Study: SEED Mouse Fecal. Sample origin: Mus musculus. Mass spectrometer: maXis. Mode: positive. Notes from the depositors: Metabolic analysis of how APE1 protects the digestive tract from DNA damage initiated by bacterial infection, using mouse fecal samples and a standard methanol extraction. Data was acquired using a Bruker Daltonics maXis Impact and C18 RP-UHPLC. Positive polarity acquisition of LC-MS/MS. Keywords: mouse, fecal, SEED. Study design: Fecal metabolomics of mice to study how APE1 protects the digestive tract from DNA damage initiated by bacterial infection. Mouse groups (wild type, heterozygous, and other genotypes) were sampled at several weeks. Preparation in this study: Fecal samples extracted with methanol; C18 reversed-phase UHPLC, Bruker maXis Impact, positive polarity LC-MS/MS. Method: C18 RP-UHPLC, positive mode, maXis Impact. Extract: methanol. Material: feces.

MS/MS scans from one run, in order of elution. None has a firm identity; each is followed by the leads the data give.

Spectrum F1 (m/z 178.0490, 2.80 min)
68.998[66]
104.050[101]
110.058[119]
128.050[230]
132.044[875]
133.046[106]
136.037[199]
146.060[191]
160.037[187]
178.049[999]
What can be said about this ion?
Ion C9H8NO3+, likely [M+H]+ of C9H7NO3; structure open.

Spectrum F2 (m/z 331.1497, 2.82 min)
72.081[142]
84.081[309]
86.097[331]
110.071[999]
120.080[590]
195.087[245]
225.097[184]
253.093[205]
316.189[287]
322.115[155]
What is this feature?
By mass alone: 86.097 C5H12N+, 84.081 C5H10N+, 72.081 C4H10N+. Ranked ion formulas (unconfirmed): C14H23N2O7+ (score 0.11, explains 78%). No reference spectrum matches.

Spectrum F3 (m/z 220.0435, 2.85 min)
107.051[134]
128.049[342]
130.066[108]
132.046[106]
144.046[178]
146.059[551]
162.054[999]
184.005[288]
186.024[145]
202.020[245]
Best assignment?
Likely calcium adduct ion: CaC7H16O3S+. (p = 0.55)

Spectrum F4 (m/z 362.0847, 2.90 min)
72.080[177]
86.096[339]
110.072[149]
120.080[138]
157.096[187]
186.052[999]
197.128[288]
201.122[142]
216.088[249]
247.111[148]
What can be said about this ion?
Ion C15H17NNaO8+, likely [M+Na]+ of C15H17NO8; structure open. This ion alone may not settle the call. (p = 0.77).
Assigned peaks: m/z 216.088 C9H14NO5+; m/z 186.052 C9H9NNaO2+; m/z 120.080 C8H10N+; m/z 86.096 C5H12N+; m/z 72.080 C4H10N+

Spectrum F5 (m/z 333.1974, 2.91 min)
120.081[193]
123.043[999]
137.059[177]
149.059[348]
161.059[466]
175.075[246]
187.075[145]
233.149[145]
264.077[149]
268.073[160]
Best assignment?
By mass alone: 120.081 C8H10N+. Formula: undetermined. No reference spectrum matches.

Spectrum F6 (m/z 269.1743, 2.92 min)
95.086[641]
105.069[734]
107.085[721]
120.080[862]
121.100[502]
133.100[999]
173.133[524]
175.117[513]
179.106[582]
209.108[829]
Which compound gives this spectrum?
By mass alone: 120.080 C8H10N+, 107.085 C8H11+, 95.086 C7H11+. Formula: undetermined. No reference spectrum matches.

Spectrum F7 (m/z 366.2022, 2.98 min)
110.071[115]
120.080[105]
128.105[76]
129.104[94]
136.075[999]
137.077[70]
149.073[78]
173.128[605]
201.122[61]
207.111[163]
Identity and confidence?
Ion C18H28N3O5+, likely [M+H]+ of C18H27N3O5; structure open. (p = 0.97).
Assigned peaks: m/z 207.111 C11H15N2O2+; m/z 201.122 C9H17N2O3+; m/z 173.128 C8H17N2O2+; m/z 136.075 C8H10NO+; m/z 120.080 C8H10N+; m/z 110.071 C5H8N3+
Structure candidates for C18H27N3O5 [M+H]+, most likely first: Ala-Tyr-Leu, CC(C)CC(NC(=O)C(Cc1ccc(O)cc1)NC(=O)C(C)N)C(=O)O: 0.05; Ala-Tyr-Ile, CCC(C)C(NC(=O)C(Cc1ccc(O)cc1)NC(=O)C(C)N)C(=O)O: 0.04; Tyr-Ala-Leu, CC(C)CC(NC(=O)C(C)NC(=O)C(N)Cc1ccc(O)cc1)C(=O)O: 0.04; other: 0.87

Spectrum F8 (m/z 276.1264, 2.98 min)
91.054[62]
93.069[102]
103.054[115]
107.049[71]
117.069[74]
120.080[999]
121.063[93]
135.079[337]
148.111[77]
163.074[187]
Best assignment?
Ranked ion formulas (unconfirmed): C12H22NO4S+ (score 0.53, explains 92%). If right, neutral C12H21NO4S, [M+H]+. Assuming C12H22NO4S+: main product ions: 163.074 C10H11O2+, 148.111 C10H14N+, 135.079 C9H11O+, 120.080 C8H10N+, 117.069 C9H9+, 107.049 C7H7O+, 103.054 C8H7+, 93.069 C7H9+, 91.054 C7H7+. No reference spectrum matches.

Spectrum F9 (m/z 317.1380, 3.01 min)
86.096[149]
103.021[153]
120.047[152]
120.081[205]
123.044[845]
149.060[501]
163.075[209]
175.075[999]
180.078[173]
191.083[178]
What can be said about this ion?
By mass alone: 120.081 C8H10N+, 86.096 C5H12N+. Formula: undetermined. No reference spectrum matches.

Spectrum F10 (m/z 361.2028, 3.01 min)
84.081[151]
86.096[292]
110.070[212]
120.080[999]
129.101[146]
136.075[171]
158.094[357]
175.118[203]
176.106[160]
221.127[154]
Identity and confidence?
By mass alone: 120.080 C8H10N+, 86.096 C5H12N+, 84.081 C5H10N+. Formula: undetermined. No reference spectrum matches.

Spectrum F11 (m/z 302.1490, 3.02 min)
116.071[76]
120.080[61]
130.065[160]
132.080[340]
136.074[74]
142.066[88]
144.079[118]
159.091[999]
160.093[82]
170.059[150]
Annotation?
Likely trp-pro, NC(Cc1c[nH]c2ccccc12)C(=O)N1CCCC1C(=O)O or a close isomer (C16H19N3O3, [M+H]+). (p = 0.83).
Assigned peaks: m/z 170.059 C11H8NO+; m/z 159.091 C10H11N2+; m/z 144.079 C10H10N+; m/z 142.066 C10H8N+; m/z 136.074 C8H10NO+; m/z 132.080 C9H10N+; m/z 130.065 C9H8N+; m/z 120.080 C8H10N+; m/z 116.071 C5H10NO2+
Structure candidates for C16H19N3O3 [M+H]+, most likely first: trp-pro, NC(Cc1c[nH]c2ccccc12)C(=O)N1CCCC1C(=O)O: 0.83; other: 0.17

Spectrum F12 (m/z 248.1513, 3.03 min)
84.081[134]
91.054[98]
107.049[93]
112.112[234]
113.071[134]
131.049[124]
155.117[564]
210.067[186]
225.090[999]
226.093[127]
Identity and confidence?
By mass alone: 113.071 C5H9N2O+, 112.112 C7H14N+, 84.081 C5H10N+. Formula: undetermined. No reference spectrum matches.

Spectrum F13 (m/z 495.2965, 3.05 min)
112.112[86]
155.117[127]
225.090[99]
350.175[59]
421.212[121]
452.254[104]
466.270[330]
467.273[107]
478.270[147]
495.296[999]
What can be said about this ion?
Ion C28H39N4O4+, likely [M+H]+ of C28H38N4O4; structure open. (p = 0.77).
Assigned peaks: m/z 495.296 C28H39N4O4+ (precursor); m/z 478.270 C28H36N3O4+; m/z 466.270 C27H36N3O4+; m/z 452.254 C26H34N3O4+; m/z 421.212 C25H29N2O4+; m/z 350.175 C22H24NO3+; m/z 225.090 C15H13O2+; m/z 155.117 C8H15N2O+; m/z 112.112 C7H14N+
Structure candidates for C28H38N4O4 [M+H]+, most likely first: O=C1CC2NCCCNCCCCN(CCCN1)C(=O)CCc1ccc(O)c(c1)Oc1ccc2cc1 (in silico): 0.17; other: 0.83

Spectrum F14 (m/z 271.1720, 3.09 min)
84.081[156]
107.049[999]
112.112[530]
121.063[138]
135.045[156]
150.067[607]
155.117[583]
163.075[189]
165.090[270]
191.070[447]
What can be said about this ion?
By mass alone: 112.112 C7H14N+, 84.081 C5H10N+. Formula: undetermined. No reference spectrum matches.

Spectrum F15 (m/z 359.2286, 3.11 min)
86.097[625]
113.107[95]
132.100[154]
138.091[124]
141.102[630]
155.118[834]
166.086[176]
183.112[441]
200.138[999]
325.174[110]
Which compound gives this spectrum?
Ion C16H31N4O5+, likely [M+H]+ of C16H30N4O5; structure open. Likely class: Polypeptides. (p = 0.98).
Assigned peaks: m/z 200.138 C9H18N3O2+; m/z 183.112 C9H15N2O2+; m/z 166.086 C9H12NO2+; m/z 155.118 C8H15N2O+; m/z 141.102 C7H13N2O+; m/z 138.091 C8H12NO+; m/z 113.107 C6H13N2+; m/z 86.097 C5H12N+
Structure candidates for C16H30N4O5 [M+H]+, most likely first: Asn-Leu-Leu, CC(C)CC(NC(=O)C(CC(C)C)NC(=O)C(N)CC(N)=O)C(=O)O: 0.30; other: 0.70

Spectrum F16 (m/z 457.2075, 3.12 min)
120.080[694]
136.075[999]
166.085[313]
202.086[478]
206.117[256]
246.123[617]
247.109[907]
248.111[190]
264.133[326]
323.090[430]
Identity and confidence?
Likely Gln-Tyr-Phe, NC(=O)CCC(N)C(=O)NC(Cc1ccc(O)cc1)C(=O)NC(Cc1ccccc1)C(=O)O or a close isomer (C23H28N4O6, [M+H]+). Likely class: Polypeptides. (p = 0.77).
Assigned peaks: m/z 323.090 C19H15O5+; m/z 264.133 C13H18N3O3+; m/z 247.109 C13H15N2O3+; m/z 246.123 C13H16N3O2+; m/z 206.117 C12H16NO2+; m/z 202.086 C12H12NO2+; m/z 166.085 C9H12NO2+; m/z 136.075 C8H10NO+; m/z 120.080 C8H10N+
Structure candidates for C23H28N4O6 [M+H]+, most likely first: Gln-Tyr-Phe, NC(=O)CCC(N)C(=O)NC(Cc1ccc(O)cc1)C(=O)NC(Cc1ccccc1)C(=O)O: 0.77; other: 0.23

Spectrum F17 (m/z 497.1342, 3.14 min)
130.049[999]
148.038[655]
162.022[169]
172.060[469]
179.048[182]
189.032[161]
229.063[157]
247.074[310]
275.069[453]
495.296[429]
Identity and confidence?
Ion C20H25N4O9S+, likely [M+H]+ of C20H24N4O9S; structure open. Likely class: Carboxylic acids and derivatives. (p = 0.79).
Assigned peaks: m/z 172.060 C7H10NO4+; m/z 162.022 C5H8NO3S+; m/z 148.038 C8H6NO2+; m/z 130.049 C5H8NO3+
Structure candidates for C20H24N4O9S [M+H]+, most likely first: CC(=O)NC(CCC(=O)NC(CSC(=O)c1ccccc1NC=O)C(=O)NCC(=O)O)C(=O)O (in silico): 0.10; other: 0.90

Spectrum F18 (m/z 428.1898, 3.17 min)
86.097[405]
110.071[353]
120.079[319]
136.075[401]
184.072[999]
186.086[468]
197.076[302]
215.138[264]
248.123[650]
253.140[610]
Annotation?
By mass alone: 86.097 C5H12N+. Formula: undetermined. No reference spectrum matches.

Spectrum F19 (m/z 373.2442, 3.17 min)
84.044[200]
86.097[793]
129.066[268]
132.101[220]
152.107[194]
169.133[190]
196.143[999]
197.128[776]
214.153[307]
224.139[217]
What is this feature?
Tentatively Gln-Leu-Ile, CCC(C)C(NC(=O)C(CC(C)C)NC(=O)C(N)CCC(N)=O)C(=O)O or a related isomer (C17H32N4O5, [M+H]+). (p = 0.52).
Assigned peaks: m/z 224.139 C11H18N3O2+; m/z 214.153 C10H20N3O2+; m/z 197.128 C10H17N2O2+; m/z 196.143 C10H18N3O+; m/z 169.133 C9H17N2O+; m/z 152.107 C9H14NO+; m/z 132.101 C6H14NO2+; m/z 129.066 C5H9N2O2+; m/z 86.097 C5H12N+; m/z 84.044 C4H6NO+
Structure candidates for C17H32N4O5 [M+H]+, most likely first: Gln-Ile-Leu, CCC(C)C(NC(=O)C(N)CCC(N)=O)C(=O)NC(CC(C)C)C(=O)O: 0.13; Gln-Leu-Leu, CC(C)CC(NC(=O)C(CC(C)C)NC(=O)C(N)CCC(N)=O)C(=O)O: 0.12; Gln-Leu-Ile, CCC(C)C(NC(=O)C(CC(C)C)NC(=O)C(N)CCC(N)=O)C(=O)O: 0.08; Gln-Ile-Ile, CCC(C)C(NC(=O)C(NC(=O)C(N)CCC(N)=O)C(C)CC)C(=O)O: 0.06; other: 0.61

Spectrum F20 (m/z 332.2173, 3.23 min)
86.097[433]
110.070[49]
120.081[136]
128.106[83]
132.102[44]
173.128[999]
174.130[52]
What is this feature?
Tentatively Ser-Ile-Leu, CCC(C)C(NC(=O)C(N)CO)C(=O)NC(CC(C)C)C(=O)O or a related isomer (C15H29N3O5, [M+H]+). (p = 0.51).
Assigned peaks: m/z 173.128 C8H17N2O2+; m/z 132.102 C6H14NO2+; m/z 128.106 C7H14NO+; m/z 120.081 C8H10N+; m/z 110.070 C5H8N3+; m/z 86.097 C5H12N+
Structure candidates for C15H29N3O5 [M+H]+, most likely first: Ser-Ile-Ile, CCC(C)C(NC(=O)C(NC(=O)C(N)CO)C(C)CC)C(=O)O: 0.16; Ser-Ile-Leu, CCC(C)C(NC(=O)C(N)CO)C(=O)NC(CC(C)C)C(=O)O: 0.10; Ser-Leu-Leu, CC(C)CC(NC(=O)C(CC(C)C)NC(=O)C(N)CO)C(=O)O: 0.04; Ser-Leu-Ile, CCC(C)C(NC(=O)C(CC(C)C)NC(=O)C(N)CO)C(=O)O: 0.04; other: 0.66

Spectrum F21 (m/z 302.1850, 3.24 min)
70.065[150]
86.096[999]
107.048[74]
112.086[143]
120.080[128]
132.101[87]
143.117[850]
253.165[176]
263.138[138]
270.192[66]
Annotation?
By mass alone: 86.096 C5H12N+, 70.065 C4H8N+. Formula: undetermined. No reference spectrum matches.

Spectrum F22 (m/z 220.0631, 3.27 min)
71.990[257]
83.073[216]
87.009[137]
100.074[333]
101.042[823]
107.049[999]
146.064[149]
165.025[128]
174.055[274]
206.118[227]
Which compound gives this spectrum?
Ion C8H14NO4S+, likely [M+H]+ of C8H13NO4S; structure open. (p = 0.79).
Assigned peaks: m/z 146.064 C6H12NOS+; m/z 107.049 C7H7O+; m/z 101.042 C5H9S+; m/z 100.074 C5H10NO+; m/z 87.009 C3H3O3+; m/z 71.990 C2H2NS+

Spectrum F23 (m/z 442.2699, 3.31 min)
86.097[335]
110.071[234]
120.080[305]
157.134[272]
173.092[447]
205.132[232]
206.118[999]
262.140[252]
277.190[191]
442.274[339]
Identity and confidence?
Ion C25H36N3O4+, likely [M+H]+ of C25H35N3O4; structure open. A better scan would help confirm this. (p = 0.86).
Assigned peaks: m/z 442.274 C25H36N3O4+ (precursor); m/z 277.190 C16H25N2O2+; m/z 206.118 C12H16NO2+; m/z 205.132 C12H17N2O+; m/z 173.092 C7H13N2O3+; m/z 157.134 C8H17N2O+; m/z 120.080 C8H10N+; m/z 110.071 C5H8N3+; m/z 86.097 C5H12N+
Structure candidates for C25H35N3O4 [M+H]+, most likely first: NCCCCN(CCCNC(=O)CCc1ccc(O)cc1)C(=O)CCc1ccc(O)cc1 (in silico): 0.15; O=C(CCc1ccc(O)cc1)NCCCCNCCCNC(=O)CCc1ccc(O)cc1 (in silico): 0.05; other: 0.80

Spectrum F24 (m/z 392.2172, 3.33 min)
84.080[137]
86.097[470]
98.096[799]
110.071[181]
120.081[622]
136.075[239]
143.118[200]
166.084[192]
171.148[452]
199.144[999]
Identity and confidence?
By mass alone: 120.081 C8H10N+, 98.096 C6H12N+, 86.097 C5H12N+, 84.080 C5H10N+. Ranked ion formulas (unconfirmed): C20H30N3O5+ (score 0.12, explains 93%). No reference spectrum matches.

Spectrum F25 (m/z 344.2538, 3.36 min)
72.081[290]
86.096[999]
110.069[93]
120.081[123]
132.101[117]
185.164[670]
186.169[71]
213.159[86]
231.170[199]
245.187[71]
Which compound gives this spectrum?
Tentatively Val-Leu-Ile, CCC(C)C(NC(=O)C(CC(C)C)NC(=O)C(N)C(C)C)C(=O)O or a related isomer (C17H33N3O4, [M+H]+). Likely class: Polypeptides. (p = 0.51).
Assigned peaks: m/z 245.187 C12H25N2O3+; m/z 231.170 C11H23N2O3+; m/z 213.159 C11H21N2O2+; m/z 185.164 C10H21N2O+; m/z 132.101 C6H14NO2+; m/z 120.081 C8H10N+; m/z 86.096 C5H12N+; m/z 72.081 C4H10N+
Structure candidates for C17H33N3O4 [M+H]+, most likely first: Val-Ile-Ile, CCC(C)C(NC(=O)C(NC(=O)C(N)C(C)C)C(C)CC)C(=O)O: 0.06; Val-Ile-Leu, CCC(C)C(NC(=O)C(N)C(C)C)C(=O)NC(CC(C)C)C(=O)O: 0.04; Val-Leu-Ile, CCC(C)C(NC(=O)C(CC(C)C)NC(=O)C(N)C(C)C)C(=O)O: 0.03; other: 0.87

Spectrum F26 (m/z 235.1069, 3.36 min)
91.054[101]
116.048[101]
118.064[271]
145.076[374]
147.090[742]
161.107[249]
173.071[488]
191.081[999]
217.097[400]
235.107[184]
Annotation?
Tentatively 4-(2-hydroxyethyl)-6,7-dimethyl-1H-quinoxaline-2,3-dione, Cc1cc2[nH]c(=O)c(=O)n(CCO)c2cc1C (C12H14N2O3, [M+H]+). (p = 0.57).
Assigned peaks: m/z 235.107 C12H15N2O3+ (precursor); m/z 217.097 C12H13N2O2+; m/z 191.081 C10H11N2O2+; m/z 173.071 C10H9N2O+; m/z 161.107 C10H13N2+; m/z 145.076 C9H9N2+; m/z 118.064 C8H8N+; m/z 116.048 C8H6N+; m/z 91.054 C7H7+
Structure candidates for C12H14N2O3 [M+H]+, most likely first: 4-(2-hydroxyethyl)-6,7-dimethyl-1H-quinoxaline-2,3-dione, Cc1cc2[nH]c(=O)c(=O)n(CCO)c2cc1C: 0.57; other: 0.43

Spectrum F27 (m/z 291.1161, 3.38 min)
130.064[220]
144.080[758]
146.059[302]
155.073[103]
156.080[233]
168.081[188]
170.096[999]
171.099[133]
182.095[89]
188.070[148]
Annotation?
Ion C15H19N2O2S+, likely [M+H]+ of C15H18N2O2S; structure open. (p = 0.87).
Assigned peaks: m/z 188.070 C11H10NO2+; m/z 182.095 C13H12N+; m/z 170.096 C12H12N+; m/z 168.081 C12H10N+; m/z 156.080 C11H10N+; m/z 146.059 C9H8NO+; m/z 144.080 C10H10N+; m/z 130.064 C9H8N+
Structure candidates for C15H18N2O2S [M+H]+, most likely first: CSCCC1NC(C(=O)O)Cc2c1[nH]c1ccccc21 (in silico): 0.18; other: 0.82

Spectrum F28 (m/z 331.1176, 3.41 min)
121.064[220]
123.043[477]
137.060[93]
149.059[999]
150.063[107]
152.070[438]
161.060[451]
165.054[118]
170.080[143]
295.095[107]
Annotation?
Ion formula probably C18H19O6+. A better scan would help confirm this. (p = 0.89).
Assigned peaks: m/z 295.095 C18H15O4+; m/z 165.054 C9H9O3+; m/z 161.060 C10H9O2+; m/z 149.059 C9H9O2+; m/z 137.060 C8H9O2+; m/z 123.043 C7H7O2+; m/z 121.064 C8H9O+

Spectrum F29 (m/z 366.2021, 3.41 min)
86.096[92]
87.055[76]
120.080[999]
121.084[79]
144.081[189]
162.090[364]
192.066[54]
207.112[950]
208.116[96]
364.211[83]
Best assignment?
Ion C18H28N3O5+, likely [M+H]+ of C18H27N3O5; structure open. (p = 0.98).
Assigned peaks: m/z 207.112 C11H15N2O2+; m/z 192.066 C10H10NO3+; m/z 162.090 C10H12NO+; m/z 144.081 C10H10N+; m/z 120.080 C8H10N+; m/z 87.055 C3H7N2O+; m/z 86.096 C5H12N+
Structure candidates for C18H27N3O5 [M+H]+, most likely first: Ser-Phe-Leu, CC(C)CC(NC(=O)C(Cc1ccccc1)NC(=O)C(N)CO)C(=O)O: 0.23; Ser-Phe-Ile, CCC(C)C(NC(=O)C(Cc1ccccc1)NC(=O)C(N)CO)C(=O)O: 0.15; other: 0.62

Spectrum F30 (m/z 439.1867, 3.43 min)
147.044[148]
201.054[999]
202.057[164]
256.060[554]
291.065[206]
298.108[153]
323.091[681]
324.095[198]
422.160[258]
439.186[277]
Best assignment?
Ion C24H27N2O6+, likely [M+H]+ of C24H26N2O6; structure open. (p = 0.84).
Assigned peaks: m/z 439.186 C24H27N2O6+ (precursor); m/z 422.160 C24H24NO6+; m/z 323.091 C19H15O5+; m/z 298.108 C17H16NO4+; m/z 291.065 C18H11O4+; m/z 256.060 C14H10NO4+; m/z 201.054 C12H9O3+; m/z 147.044 C9H7O2+

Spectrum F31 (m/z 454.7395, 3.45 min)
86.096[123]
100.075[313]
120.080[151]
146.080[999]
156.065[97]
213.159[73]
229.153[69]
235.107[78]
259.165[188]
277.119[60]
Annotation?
By mass alone: 146.080 C6H12NO3+, 86.096 C5H12N+. Formula: undetermined. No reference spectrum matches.

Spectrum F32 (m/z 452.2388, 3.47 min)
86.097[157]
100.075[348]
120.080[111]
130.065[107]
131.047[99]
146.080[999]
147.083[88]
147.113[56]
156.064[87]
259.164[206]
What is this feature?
Ion C22H34N3O7+, likely [M+H]+ of C22H33N3O7; structure open. (p = 0.86).
Assigned peaks: m/z 259.164 C12H23N2O4+; m/z 156.064 C7H10NO3+; m/z 147.113 C6H15N2O2+; m/z 146.080 C6H12NO3+; m/z 130.065 C9H8N+; m/z 120.080 C8H10N+; m/z 100.075 C5H10NO+; m/z 86.097 C5H12N+

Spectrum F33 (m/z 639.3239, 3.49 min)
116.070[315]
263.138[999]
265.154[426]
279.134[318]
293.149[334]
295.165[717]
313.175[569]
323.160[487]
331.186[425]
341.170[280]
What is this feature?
Ion formula probably C30H47N4O11+. (p = 0.64).
Assigned peaks: m/z 341.170 C16H25N2O6+; m/z 331.186 C15H27N2O6+; m/z 323.160 C16H23N2O5+; m/z 313.175 C15H25N2O5+; m/z 295.165 C15H23N2O4+; m/z 293.149 C15H21N2O4+; m/z 279.134 C14H19N2O4+; m/z 265.154 C14H21N2O3+; m/z 263.138 C14H19N2O3+; m/z 116.070 C5H10NO2+
Structure candidates for C30H46N4O11 [M+H]+, most likely first: CC(C)CC(NC(=O)C(NCC(=O)C(O)C(O)C(O)CO)C(C)O)C(=O)NC(Cc1ccccc1)C(=O)N1CCCC1C(=O)O (in silico): 0.14; other: 0.86

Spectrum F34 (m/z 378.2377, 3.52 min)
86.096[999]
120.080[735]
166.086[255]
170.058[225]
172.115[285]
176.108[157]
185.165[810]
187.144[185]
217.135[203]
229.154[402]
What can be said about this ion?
Tentatively Val-Leu-Phe, CC(C)CC(NC(=O)C(N)C(C)C)C(=O)NC(Cc1ccccc1)C(=O)O or a related isomer (C20H31N3O4, [M+H]+). (p = 0.51).
Assigned peaks: m/z 229.154 C11H21N2O3+; m/z 217.135 C13H17N2O+; m/z 187.144 C9H19N2O2+; m/z 185.165 C10H21N2O+; m/z 176.108 C11H14NO+; m/z 170.058 C11H8NO+; m/z 166.086 C9H12NO2+; m/z 120.080 C8H10N+; m/z 86.096 C5H12N+
